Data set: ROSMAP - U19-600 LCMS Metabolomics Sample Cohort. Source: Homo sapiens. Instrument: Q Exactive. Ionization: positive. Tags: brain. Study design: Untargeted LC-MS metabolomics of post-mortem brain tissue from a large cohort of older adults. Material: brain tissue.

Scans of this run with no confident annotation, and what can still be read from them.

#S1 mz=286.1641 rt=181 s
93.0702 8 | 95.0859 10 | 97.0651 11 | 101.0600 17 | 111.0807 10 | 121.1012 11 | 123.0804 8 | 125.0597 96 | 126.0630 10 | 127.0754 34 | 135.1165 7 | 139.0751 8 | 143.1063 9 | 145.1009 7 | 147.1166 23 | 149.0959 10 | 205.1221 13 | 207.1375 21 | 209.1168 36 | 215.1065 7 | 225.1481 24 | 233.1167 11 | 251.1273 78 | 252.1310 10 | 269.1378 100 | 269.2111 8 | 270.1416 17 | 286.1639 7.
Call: Likely formula C14H20O5 ([M+NH4]+, ion C14H24NO5+). (p = 1.00).
Peak formulas, by exact mass: 93.0702: C7H9+ | 95.0859: C7H11+ | 97.0651: C6H9O+ | 101.0600: C5H9O2+ | 111.0807: C7H11O+ | 121.1012: C9H13+ | 123.0804: C8H11O+ | 125.0597: C7H9O2+ | 127.0754: C7H11O2+ | 135.1165: C10H15+ | 139.0751: C8H11O2+ | 143.1063: C8H15O2+ | 145.1009: C11H13+ | 147.1166: C11H15+ | 149.0959: C10H13O+ | 205.1221: C13H17O2+ | 207.1375: C13H19O2+ | 209.1168: C12H17O3+ | 215.1065: C14H15O2+ | 225.1481: C13H21O3+ | 233.1167: C14H17O3+ | 251.1273: C14H19O4+ | 286.1639: C14H24NO5+ precursor

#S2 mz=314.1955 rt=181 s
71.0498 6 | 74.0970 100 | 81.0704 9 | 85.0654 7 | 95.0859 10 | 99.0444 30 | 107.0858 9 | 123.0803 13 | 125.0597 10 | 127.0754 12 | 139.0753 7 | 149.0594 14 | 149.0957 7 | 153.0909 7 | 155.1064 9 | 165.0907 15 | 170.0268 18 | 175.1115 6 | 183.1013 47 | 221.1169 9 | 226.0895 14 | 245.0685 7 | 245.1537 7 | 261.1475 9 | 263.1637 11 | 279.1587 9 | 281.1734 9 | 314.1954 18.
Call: Tentative composition C16H28NO5+. This scan alone may not settle the call. (p = 0.75).
Peak formulas, by exact mass: 71.0498: C4H7O+ | 81.0704: C6H9+ | 85.0654: C5H9O+ | 95.0859: C7H11+ | 99.0444: C5H7O2+ | 107.0858: C8H11+ | 123.0803: C8H11O+ | 125.0597: C7H9O2+ | 127.0754: C7H11O2+ | 139.0753: C8H11O2+ | 149.0594: C9H9O2+ | 149.0957: C10H13O+ | 153.0909: C9H13O2+ | 155.1064: C9H15O2+ | 165.0907: C10H13O2+ | 183.1013: C10H15O3+ | 221.1169: C13H17O3+ | 279.1587: C16H23O4+ | 314.1954: C16H28NO5+ precursor

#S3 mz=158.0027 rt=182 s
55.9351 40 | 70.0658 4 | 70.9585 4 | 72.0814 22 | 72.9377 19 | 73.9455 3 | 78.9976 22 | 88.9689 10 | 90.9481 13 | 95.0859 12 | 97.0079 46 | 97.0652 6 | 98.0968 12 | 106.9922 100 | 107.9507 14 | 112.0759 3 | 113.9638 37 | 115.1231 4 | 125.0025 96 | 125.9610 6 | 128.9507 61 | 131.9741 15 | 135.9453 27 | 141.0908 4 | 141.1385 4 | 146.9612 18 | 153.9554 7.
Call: Reads as iron adduct ion (FeC5H10O2+). This scan alone may not settle the call. (p = 0.95)

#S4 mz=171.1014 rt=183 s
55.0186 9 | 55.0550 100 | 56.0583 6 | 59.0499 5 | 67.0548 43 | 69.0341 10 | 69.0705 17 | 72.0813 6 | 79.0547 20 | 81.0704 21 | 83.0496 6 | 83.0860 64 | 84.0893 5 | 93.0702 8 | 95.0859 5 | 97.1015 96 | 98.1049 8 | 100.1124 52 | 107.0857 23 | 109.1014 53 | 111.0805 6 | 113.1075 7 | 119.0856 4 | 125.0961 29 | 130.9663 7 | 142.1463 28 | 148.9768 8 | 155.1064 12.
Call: Likely formula C9H14O3 ([M+H]+, ion C9H15O3+). (p = 0.76).
Peak formulas, by exact mass: 55.0186: C3H3O+ | 55.0550: C4H7+ | 59.0499: C3H7O+ | 67.0548: C5H7+ | 69.0341: C4H5O+ | 69.0705: C5H9+ | 79.0547: C6H7+ | 81.0704: C6H9+ | 83.0496: C5H7O+ | 83.0860: C6H11+ | 93.0702: C7H9+ | 95.0859: C7H11+ | 97.1015: C7H13+ | 107.0857: C8H11+ | 109.1014: C8H13+ | 111.0805: C7H11O+ | 125.0961: C8H13O+

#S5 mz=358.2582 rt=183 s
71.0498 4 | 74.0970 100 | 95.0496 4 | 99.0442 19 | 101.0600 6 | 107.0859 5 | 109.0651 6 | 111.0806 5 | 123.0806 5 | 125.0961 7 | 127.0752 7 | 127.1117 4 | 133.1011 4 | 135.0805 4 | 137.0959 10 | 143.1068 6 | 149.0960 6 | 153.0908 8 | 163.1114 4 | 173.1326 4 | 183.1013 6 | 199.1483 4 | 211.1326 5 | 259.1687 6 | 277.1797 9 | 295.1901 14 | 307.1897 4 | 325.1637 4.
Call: Tentative composition C19H36NO5+. (p = 0.81).
Peak formulas, by exact mass: 71.0498: C4H7O+ | 95.0496: C6H7O+ | 99.0442: C5H7O2+ | 101.0600: C5H9O2+ | 107.0859: C8H11+ | 109.0651: C7H9O+ | 111.0806: C7H11O+ | 123.0806: C8H11O+ | 125.0961: C8H13O+ | 127.0752: C7H11O2+ | 135.0805: C9H11O+ | 137.0959: C9H13O+ | 143.1068: C8H15O2+ | 149.0960: C10H13O+ | 153.0908: C9H13O2+ | 173.1326: C13H17+ | 183.1013: C10H15O3+ | 211.1326: C12H19O3+ | 259.1687: C17H23O2+ | 277.1797: C17H25O3+ | 295.1901: C17H27O4+

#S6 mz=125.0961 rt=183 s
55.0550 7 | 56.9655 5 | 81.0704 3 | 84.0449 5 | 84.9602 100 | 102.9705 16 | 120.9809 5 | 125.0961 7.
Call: Likely formula C8H12O ([M+H]+, ion C8H13O+). Some main peaks are unassigned, so the spectrum may be mixed.

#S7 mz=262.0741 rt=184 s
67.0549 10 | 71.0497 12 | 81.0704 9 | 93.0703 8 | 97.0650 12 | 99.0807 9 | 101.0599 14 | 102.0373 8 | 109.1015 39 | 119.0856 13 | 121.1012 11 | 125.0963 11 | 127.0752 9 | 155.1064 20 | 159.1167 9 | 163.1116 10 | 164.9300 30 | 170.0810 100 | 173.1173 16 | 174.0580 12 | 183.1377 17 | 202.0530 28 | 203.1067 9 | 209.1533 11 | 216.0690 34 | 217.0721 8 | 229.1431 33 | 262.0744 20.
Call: The ion is C10H16NO5S+. Class: Carboxylic acids and derivatives. This scan alone may not settle the call. (p = 0.95).
Peak formulas, by exact mass: 67.0549: C5H7+ | 71.0497: C4H7O+ | 81.0704: C6H9+ | 93.0703: C7H9+ | 97.0650: C6H9O+ | 99.0807: C6H11O+ | 101.0599: C5H9O2+ | 102.0373: C4H8NS+ | 109.1015: C8H13+ | 119.0856: C9H11+ | 121.1012: C9H13+ | 125.0963: C8H13O+ | 127.0752: C7H11O2+ | 155.1064: C9H15O2+ | 170.0810: C8H12NO3+ | 174.0580: C7H12NO2S+ | 202.0530: C8H12NO3S+ | 216.0690: C9H14NO3S+ | 262.0744: C10H16NO5S+ precursor

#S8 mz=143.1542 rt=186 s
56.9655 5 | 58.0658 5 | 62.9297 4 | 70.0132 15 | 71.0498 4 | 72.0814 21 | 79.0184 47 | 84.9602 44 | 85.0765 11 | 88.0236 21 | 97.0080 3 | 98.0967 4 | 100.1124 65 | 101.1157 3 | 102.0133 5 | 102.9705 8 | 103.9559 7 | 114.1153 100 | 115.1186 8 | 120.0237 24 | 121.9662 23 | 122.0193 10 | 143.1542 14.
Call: Likely formula C8H18N2 ([M+H]+, ion C8H19N2+). (p = 0.81).
Peak formulas, by exact mass: 58.0658: C3H8N+ | 72.0814: C4H10N+ | 85.0765: C4H9N2+ | 98.0967: C6H12N+ | 100.1124: C6H14N+ | 143.1542: C8H19N2+ precursor

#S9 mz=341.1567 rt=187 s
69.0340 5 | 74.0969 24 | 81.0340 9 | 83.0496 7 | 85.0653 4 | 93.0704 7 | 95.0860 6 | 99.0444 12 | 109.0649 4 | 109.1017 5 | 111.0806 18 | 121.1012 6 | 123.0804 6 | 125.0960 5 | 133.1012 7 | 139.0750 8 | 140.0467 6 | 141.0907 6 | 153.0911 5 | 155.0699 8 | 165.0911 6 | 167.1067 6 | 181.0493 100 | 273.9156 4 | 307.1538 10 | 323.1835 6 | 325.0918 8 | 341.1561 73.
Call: Tentatively the lipid MG 12:2;O3 (C15H26O7, [M+Na]+). This ion alone may not settle the call. (p = 0.68).
Peak formulas, by exact mass: 69.0340: C4H5O+ | 81.0340: C5H5O+ | 83.0496: C5H7O+ | 85.0653: C5H9O+ | 93.0704: C7H9+ | 95.0860: C7H11+ | 99.0444: C5H7O2+ | 109.0649: C7H9O+ | 109.1017: C8H13+ | 111.0806: C7H11O+ | 121.1012: C9H13+ | 123.0804: C8H11O+ | 125.0960: C8H13O+ | 133.1012: C10H13+ | 139.0750: C8H11O2+ | 141.0907: C8H13O2+ | 153.0911: C9H13O2+ | 155.0699: C8H11O3+ | 165.0911: C10H13O2+ | 167.1067: C10H15O2+ | 181.0493: C9H9O4+ | 341.1561: C15H26NaO7+ precursor

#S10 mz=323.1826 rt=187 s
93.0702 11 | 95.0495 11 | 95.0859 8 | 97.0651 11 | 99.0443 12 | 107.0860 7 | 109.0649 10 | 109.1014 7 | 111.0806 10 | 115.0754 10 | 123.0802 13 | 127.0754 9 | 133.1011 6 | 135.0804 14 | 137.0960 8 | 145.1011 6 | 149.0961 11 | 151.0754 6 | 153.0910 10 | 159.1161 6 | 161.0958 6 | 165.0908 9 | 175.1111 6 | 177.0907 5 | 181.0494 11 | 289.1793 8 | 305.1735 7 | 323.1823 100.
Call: Tentative composition C16H28NaO5+. This ion alone may not settle the call. (p = 0.57).
Peak formulas, by exact mass: 93.0702: C7H9+ | 95.0495: C6H7O+ | 95.0859: C7H11+ | 97.0651: C6H9O+ | 99.0443: C5H7O2+ | 107.0860: C8H11+ | 109.0649: C7H9O+ | 109.1014: C8H13+ | 111.0806: C7H11O+ | 115.0754: C6H11O2+ | 123.0802: C8H11O+ | 127.0754: C7H11O2+ | 133.1011: C10H13+ | 135.0804: C9H11O+ | 137.0960: C9H13O+ | 145.1011: C11H13+ | 149.0961: C10H13O+ | 151.0754: C9H11O2+ | 153.0910: C9H13O2+ | 161.0958: C11H13O+ | 165.0908: C10H13O2+ | 175.1111: C12H15O+ | 177.0907: C11H13O2+ | 305.1735: C16H26NaO4+ | 323.1823: C16H28NaO5+ precursor

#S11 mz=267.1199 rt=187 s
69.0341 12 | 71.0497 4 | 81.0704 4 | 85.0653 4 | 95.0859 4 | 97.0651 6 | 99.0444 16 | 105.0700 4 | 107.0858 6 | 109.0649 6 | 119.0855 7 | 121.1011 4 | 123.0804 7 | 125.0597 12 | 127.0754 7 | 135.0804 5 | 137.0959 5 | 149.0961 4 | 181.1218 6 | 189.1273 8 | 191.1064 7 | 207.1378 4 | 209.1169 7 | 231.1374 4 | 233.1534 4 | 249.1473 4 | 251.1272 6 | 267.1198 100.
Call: Tentative composition C12H20NaO5+. (p = 0.56).
Peak formulas, by exact mass: 69.0341: C4H5O+ | 71.0497: C4H7O+ | 81.0704: C6H9+ | 85.0653: C5H9O+ | 95.0859: C7H11+ | 97.0651: C6H9O+ | 99.0444: C5H7O2+ | 105.0700: C8H9+ | 107.0858: C8H11+ | 109.0649: C7H9O+ | 119.0855: C9H11+ | 121.1011: C9H13+ | 123.0804: C8H11O+ | 125.0597: C7H9O2+ | 127.0754: C7H11O2+ | 135.0804: C9H11O+ | 137.0959: C9H13O+ | 149.0961: C10H13O+ | 181.1218: C11H17O2+ | 191.1064: C12H15O2+ | 209.1169: C12H17O3+ | 267.1198: C12H20NaO5+ precursor

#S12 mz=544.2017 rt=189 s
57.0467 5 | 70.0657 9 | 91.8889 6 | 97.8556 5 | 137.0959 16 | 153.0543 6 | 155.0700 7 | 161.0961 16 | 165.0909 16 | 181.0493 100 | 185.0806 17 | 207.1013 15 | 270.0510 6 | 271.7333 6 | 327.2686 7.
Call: [M+NH4]+ of C24H30O13; a weak lead is COc1cc(C(=O)OCC2OC(Oc3cc(OC)c(OC)c(OC)c3)C(O)C(O)C2O)cc(OC)c1O or something close to it. (p = 0.52).
Candidates for C24H30O13 [M+NH4]+, with the chance of each: COc1cc(C(=O)OCC2OC(Oc3cc(OC)c(OC)c(OC)c3)C(O)C(O)C2O)cc(OC)c1O 0.09 | COc1cc(C(=O)OCC2OC(Oc3c(OC)cc(CO)cc3OC)C(O)C(O)C2O)cc(OC)c1O (in silico) 0.07 | something else 0.84
Peak formulas, by exact mass: 137.0959: C9H13O+ | 153.0543: C8H9O3+ | 155.0700: C8H11O3+ | 161.0961: C11H13O+ | 165.0909: C10H13O2+ | 181.0493: C9H9O4+ | 185.0806: C9H13O4+ | 207.1013: C12H15O3+

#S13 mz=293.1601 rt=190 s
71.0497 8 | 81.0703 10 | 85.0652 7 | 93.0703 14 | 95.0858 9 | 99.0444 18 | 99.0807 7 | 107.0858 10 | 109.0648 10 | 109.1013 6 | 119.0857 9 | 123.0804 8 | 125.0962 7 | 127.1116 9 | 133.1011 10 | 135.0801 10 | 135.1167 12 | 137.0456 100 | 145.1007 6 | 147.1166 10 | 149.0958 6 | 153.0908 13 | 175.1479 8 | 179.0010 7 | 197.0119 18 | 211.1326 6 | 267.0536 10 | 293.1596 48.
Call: Formula candidates: C14H21N4O3+ (score 0.74, explains 76%); C14H29O2S2+ (score 0.10, explains 76%). Top candidate: [M+H]+ of C14H20N4O3. If C14H21N4O3+: assigned ions: 211.1326 C12H19O3+, 153.0908 C9H13O2+, 149.0958 C10H13O+, 147.1166 C11H15+, 145.1007 C11H13+, 137.0456 C5H5N4O+, 135.1167 C10H15+, 135.0801 C9H11O+, 133.1011 C10H13+, 127.1116 C8H15O+, 125.0962 C8H13O+, 123.0804 C8H11O+, 119.0857 C9H11+, 109.1013 C8H13+, 109.0648 C7H9O+, 107.0858 C8H11+, 99.0807 C6H11O+, 99.0444 C5H7O2+, 95.0858 C7H11+, 93.0703 C7H9+, 85.0652 C5H9O+, 81.0703 C6H9+, 71.0497 C4H7O+. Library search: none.

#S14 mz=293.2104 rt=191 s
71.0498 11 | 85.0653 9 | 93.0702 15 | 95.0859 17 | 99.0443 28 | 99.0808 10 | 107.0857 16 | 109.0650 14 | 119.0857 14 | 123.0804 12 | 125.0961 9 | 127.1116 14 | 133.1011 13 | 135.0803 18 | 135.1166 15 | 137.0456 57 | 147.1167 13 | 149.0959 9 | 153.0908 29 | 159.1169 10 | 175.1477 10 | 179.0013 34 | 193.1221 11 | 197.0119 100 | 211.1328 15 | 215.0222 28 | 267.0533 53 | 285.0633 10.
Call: Tentative composition C18H29O3+.

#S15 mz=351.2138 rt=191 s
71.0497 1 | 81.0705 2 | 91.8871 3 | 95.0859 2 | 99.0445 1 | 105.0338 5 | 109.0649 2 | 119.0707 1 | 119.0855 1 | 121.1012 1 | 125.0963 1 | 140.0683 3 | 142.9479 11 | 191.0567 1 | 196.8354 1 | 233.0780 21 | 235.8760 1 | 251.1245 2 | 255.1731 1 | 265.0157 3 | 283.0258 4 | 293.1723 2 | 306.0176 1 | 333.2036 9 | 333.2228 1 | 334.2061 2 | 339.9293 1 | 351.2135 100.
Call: Tentative composition C18H32NaO5+.

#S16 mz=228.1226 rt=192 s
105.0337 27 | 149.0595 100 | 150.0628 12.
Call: [M+NH4]+ of C11H14O4, probably 2-(2-Hydroxyethoxy)ethyl benzoate, O=C(OCCOCCO)c1ccccc1. Class: Benzene and substituted derivatives. (p = 0.82).
Candidates for C11H14O4 [M+NH4]+, with the chance of each: 2-(2-Hydroxyethoxy)ethyl benzoate, O=C(OCCOCCO)c1ccccc1 0.82 | something else 0.18
Peak formulas, by exact mass: 105.0337: C7H5O+ benzoyl | 149.0595: C9H9O2+ (*CCOC(=O)c1ccccc1)

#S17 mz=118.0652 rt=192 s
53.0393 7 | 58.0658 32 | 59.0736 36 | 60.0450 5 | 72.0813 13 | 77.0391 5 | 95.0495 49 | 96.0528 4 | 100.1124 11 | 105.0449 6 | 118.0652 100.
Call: The ion is C8H8N+.

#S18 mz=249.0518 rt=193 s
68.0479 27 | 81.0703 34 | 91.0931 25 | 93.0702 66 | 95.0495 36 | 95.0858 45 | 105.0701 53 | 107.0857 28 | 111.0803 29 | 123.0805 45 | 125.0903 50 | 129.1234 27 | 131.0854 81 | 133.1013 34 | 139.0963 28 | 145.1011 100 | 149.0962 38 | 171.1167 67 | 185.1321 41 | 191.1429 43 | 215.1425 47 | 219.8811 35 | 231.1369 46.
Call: Tentative composition C14H10NaO3+. This scan alone may not settle the call. Some main peaks are unassigned, so the spectrum may be mixed.

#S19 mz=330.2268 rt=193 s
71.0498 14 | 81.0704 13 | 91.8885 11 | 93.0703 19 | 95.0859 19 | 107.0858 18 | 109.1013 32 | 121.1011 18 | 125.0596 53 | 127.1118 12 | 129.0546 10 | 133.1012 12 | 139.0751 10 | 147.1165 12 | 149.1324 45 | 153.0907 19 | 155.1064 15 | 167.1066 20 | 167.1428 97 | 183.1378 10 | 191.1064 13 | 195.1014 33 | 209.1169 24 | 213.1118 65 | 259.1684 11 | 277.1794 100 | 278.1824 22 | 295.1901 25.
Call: Likely formula C17H28O5 ([M+NH4]+, ion C17H32NO5+). (p = 0.87).
Peak formulas, by exact mass: 71.0498: C4H7O+ | 81.0704: C6H9+ | 93.0703: C7H9+ | 95.0859: C7H11+ | 107.0858: C8H11+ | 109.1013: C8H13+ | 121.1011: C9H13+ | 125.0596: C7H9O2+ | 127.1118: C8H15O+ | 129.0546: C6H9O3+ | 133.1012: C10H13+ | 139.0751: C8H11O2+ | 147.1165: C11H15+ | 149.1324: C11H17+ | 153.0907: C9H13O2+ | 155.1064: C9H15O2+ | 167.1066: C10H15O2+ | 167.1428: C11H19O+ | 183.1378: C11H19O2+ | 213.1118: C11H17O4+ | 277.1794: C17H25O3+ | 295.1901: C17H27O4+
